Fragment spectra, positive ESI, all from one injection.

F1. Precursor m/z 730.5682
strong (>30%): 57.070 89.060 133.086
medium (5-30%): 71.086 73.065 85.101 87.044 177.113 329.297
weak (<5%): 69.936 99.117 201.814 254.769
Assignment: Tentatively CCCCCCCCCCCCCCCOCCOCCOCCOCCOCCOCCOCCOCCOCCOCCOCCO or a related isomer (C37H76O12, [M+NH4]+). Class: Organooxygen compounds. Confidence 0.53. Eluted at 476 s.
Ranked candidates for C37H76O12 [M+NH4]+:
  CCCCCCCCCCCCCCCOCCOCCOCCOCCOCCOCCOCCOCCOCCOCCOCCO (0.53)
  something else (0.47)
Peak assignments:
  m/z 57.070 C4H9+
  m/z 71.086 C5H11+
  m/z 73.065 C4H9O+
  m/z 85.101 C6H13+
  m/z 87.044 C4H7O2+
  m/z 89.060 C4H9O2+
  m/z 99.117 C7H15+
  m/z 133.086 C6H13O3+
  m/z 177.113 C8H17O4+

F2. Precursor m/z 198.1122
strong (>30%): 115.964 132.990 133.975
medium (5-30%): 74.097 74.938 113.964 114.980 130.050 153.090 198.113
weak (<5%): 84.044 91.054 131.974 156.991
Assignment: Tentative composition C10H16NO3+. This spectrum alone may not be enough to confirm it. Much of the strong signal is not assigned to this ion. Eluted at 496 s.

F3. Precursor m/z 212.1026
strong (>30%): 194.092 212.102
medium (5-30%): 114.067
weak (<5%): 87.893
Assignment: C9H14N3O3+; most likely C9H13N3O3 as [M+H]+. No structure assigned. Confidence 0.84. Eluted at 584 s.
Peak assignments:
  m/z 114.067 C4H8N3O+
  m/z 194.092 C9H12N3O2+
  m/z 212.102 C9H14N3O3+ (precursor)

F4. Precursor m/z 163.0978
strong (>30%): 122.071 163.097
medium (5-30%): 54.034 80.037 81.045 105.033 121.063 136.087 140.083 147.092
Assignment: Ion formula C8H11N4+; adduct and structure open. A better scan would help confirm this. Confidence 0.95. Eluted at 645 s.
Peak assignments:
  m/z 54.034 C3H4N+
  m/z 80.037 C4H4N2+•
  m/z 81.045 C4H5N2+
  m/z 121.063 C6H7N3+•
  m/z 122.071 C6H8N3+
  m/z 136.087 C7H10N3+
  m/z 163.097 C8H11N4+ (precursor)

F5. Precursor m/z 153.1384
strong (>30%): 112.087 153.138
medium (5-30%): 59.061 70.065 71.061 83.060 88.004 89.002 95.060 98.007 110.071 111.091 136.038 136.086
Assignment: Tentative composition C9H17N2+. Eluted at 700 s.

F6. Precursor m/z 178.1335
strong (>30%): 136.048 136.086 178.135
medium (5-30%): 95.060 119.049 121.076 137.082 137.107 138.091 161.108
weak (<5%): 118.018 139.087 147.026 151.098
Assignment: Ion formula C10H16N3+; adduct and structure open. A better scan would help confirm this. Eluted at 702 s.

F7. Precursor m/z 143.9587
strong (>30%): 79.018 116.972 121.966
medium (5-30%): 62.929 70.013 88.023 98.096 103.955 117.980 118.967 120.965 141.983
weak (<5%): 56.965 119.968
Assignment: Likely inorganic or metal-containing ion. Confidence 0.80. Eluted at 714 s.

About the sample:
Sample origin: Homo sapiens
Mass spectrometer: Q Exactive
Method: C18 RP-UHPLC, positive mode, Q Exactive
Material: urine
Title: IIN - Seed Urine Data
